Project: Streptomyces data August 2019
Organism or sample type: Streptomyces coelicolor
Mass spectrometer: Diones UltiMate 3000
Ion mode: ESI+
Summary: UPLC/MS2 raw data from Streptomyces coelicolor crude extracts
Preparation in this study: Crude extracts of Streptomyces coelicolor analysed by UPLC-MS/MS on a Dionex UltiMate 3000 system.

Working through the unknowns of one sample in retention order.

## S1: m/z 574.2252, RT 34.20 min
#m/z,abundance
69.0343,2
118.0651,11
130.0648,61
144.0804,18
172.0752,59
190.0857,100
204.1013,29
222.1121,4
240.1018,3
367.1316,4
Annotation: By mass alone: 118.0651 C8H8N+. Candidate ion formulas, none certain: C36H32NO6+ (98% of fragment height). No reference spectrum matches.

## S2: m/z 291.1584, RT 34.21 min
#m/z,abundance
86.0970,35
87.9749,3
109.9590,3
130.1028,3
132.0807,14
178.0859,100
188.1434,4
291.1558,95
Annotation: By mass alone: 132.0807 C9H10N+, 86.0970 C5H12N+. Often a marker: 86.0970 (leucine or isoleucine immonium); isomers are possible. No formula scored well. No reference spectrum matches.

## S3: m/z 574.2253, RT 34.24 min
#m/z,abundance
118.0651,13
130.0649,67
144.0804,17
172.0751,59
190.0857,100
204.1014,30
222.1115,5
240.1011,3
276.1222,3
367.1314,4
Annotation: By mass alone: 118.0651 C8H8N+. Candidate ion formulas, none certain: C36H32NO6+ (96% of fragment height). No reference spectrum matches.
